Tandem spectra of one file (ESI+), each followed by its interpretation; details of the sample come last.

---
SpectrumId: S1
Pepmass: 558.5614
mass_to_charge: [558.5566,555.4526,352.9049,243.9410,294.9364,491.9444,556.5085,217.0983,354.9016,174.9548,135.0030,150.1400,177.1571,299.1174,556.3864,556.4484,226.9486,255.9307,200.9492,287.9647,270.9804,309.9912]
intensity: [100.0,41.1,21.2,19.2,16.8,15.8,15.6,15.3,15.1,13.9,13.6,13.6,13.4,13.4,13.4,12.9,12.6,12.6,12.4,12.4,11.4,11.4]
Reads as inorganic or metal-containing ion. (p = 0.65). It comes off at 857 s.

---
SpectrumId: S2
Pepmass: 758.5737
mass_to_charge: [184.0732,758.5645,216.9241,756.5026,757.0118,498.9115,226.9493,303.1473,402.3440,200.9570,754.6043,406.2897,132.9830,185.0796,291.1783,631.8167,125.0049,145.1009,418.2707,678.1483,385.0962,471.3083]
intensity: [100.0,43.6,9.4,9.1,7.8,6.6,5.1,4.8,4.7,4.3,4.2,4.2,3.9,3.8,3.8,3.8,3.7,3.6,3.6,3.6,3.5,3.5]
label: ["C5H15NO4P+","C42H81NO8P+ precursor",null,null,null,null,null,null,null,null,null,null,null,null,null,null,null,null,null,null,null,null]
Likely formula C42H80NO8P ([M+H]+, ion C42H81NO8P+). Likely class: Glycerophospholipids. (p = 0.81). It comes off at 804 s.

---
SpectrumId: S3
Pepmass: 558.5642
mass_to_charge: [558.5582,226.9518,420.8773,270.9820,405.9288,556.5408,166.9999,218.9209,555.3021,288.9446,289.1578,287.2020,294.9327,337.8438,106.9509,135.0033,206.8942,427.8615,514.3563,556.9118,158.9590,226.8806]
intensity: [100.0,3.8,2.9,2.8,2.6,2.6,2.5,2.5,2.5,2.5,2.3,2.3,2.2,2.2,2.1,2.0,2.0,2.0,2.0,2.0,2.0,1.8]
Reads as inorganic or metal-containing ion. (p = 0.65). It comes off at 826 s.

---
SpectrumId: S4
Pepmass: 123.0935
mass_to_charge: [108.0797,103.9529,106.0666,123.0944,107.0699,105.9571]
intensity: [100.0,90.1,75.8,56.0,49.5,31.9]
Ion formula probably C7H11N2+. A better scan would help confirm this. It comes off at 827 s.

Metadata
Organism or sample type: Actinomyces naeslundii
MS platform: maXis
Study design: Oral bacterial isolate Actinomyces naeslundii was grown anaerobically in SHI medium and sampled at several time points to profile secreted peptidic small molecules by LC-MS/MS. The design compares extracts at different growth times, with two replicates each.
Sample: material: bacterial culture extract; medium: SHI medium
Study: Actinomyces naeslundi oral isolate
